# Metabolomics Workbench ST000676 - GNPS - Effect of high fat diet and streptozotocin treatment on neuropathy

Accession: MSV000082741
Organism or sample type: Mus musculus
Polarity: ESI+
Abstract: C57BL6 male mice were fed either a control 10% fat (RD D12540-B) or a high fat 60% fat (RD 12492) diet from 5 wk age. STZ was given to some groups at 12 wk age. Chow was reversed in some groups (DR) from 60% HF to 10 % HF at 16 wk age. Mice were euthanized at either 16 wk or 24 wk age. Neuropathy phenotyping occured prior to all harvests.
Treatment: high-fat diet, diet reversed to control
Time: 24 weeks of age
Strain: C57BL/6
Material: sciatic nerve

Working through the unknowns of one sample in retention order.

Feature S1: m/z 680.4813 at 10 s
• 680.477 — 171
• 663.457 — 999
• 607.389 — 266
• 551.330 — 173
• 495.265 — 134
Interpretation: [M+NH4]+ of C42H63O4P; probably Tris(2,4-di-tert-butylphenyl)phosphate, CC(C)(C)c1ccc(OP(=O)(Oc2ccc(C(C)(C)C)cc2C(C)(C)C)Oc2ccc(C(C)(C)C)cc2C(C)(C)C)c(C(C)(C)C)c1 or a near isomer. Likely class: Organic phosphoric acids and derivatives.
Candidates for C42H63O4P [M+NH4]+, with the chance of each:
  Tris(2,4-di-tert-butylphenyl)phosphate, CC(C)(C)c1ccc(OP(=O)(Oc2ccc(C(C)(C)C)cc2C(C)(C)C)Oc2ccc(C(C)(C)C)cc2C(C)(C)C)c(C(C)(C)C)c1 0.36
  tris(3,5-ditert-butylphenyl) phosphate, CC(C)(C)c1cc(OP(=O)(Oc2cc(C(C)(C)C)cc(C(C)(C)C)c2)Oc2cc(C(C)(C)C)cc(C(C)(C)C)c2)cc(C(C)(C)C)c1 0.04
  not listed 0.60

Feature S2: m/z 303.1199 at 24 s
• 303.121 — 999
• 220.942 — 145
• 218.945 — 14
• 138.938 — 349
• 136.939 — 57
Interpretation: Tentative composition C15H20NaO5+. Another ion of the same compound would help confirm this.

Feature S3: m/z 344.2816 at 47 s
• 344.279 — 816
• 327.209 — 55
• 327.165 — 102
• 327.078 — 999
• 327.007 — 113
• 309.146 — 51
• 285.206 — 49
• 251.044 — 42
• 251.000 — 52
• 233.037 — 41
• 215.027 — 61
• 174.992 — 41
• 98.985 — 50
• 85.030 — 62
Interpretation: Ion formula C19H38NO4+; adduct and structure open. Some main peaks are unassigned, so the spectrum may be mixed.

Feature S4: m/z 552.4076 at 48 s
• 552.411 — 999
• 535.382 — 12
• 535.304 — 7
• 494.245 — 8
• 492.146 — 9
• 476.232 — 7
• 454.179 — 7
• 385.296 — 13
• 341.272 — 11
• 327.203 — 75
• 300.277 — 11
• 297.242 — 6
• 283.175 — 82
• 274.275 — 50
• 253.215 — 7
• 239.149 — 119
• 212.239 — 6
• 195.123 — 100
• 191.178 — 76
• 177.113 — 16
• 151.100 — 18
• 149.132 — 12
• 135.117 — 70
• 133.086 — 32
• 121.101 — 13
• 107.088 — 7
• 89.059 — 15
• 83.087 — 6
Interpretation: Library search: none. No formula scored well. Neutral losses: NH3 to 535.382. Low-mass fragments fit 149.132 C11H17+, 135.117 C10H15+, 121.101 C9H13+, 89.059 C4H9O2+.

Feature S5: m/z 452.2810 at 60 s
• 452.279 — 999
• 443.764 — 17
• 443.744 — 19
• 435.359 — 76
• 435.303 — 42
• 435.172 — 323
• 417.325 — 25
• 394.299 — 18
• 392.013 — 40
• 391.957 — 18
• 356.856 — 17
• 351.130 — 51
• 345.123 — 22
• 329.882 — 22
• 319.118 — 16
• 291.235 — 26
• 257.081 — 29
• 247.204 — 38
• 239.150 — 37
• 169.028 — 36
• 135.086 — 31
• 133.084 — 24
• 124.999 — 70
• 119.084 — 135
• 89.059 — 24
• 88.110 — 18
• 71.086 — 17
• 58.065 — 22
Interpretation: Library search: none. No formula scored well. Low-mass fragments fit 89.059 C4H9O2+, 71.086 C5H11+, 58.065 C3H8N+.

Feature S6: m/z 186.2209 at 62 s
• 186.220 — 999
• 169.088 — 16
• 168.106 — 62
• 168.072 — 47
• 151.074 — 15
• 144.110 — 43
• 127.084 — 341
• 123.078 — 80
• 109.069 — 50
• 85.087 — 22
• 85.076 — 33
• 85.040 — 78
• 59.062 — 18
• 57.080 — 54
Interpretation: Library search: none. No formula scored well.

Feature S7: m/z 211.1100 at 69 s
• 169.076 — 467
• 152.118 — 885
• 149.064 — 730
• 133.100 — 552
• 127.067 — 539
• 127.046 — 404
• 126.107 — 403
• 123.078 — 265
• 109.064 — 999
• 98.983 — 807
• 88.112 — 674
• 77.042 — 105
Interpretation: Tentative composition C8H20O4P+. A better scan would help confirm this.

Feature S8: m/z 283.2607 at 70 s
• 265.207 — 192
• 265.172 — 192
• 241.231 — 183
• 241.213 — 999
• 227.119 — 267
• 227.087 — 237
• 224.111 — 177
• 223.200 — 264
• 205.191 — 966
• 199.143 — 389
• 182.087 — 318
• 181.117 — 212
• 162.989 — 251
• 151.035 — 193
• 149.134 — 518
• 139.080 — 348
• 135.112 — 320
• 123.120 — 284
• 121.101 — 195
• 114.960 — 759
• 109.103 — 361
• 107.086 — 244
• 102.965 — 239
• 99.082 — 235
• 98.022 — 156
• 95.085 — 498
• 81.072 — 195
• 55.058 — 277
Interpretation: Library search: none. No formula scored well. Neutral losses: C3H6 to 241.213.
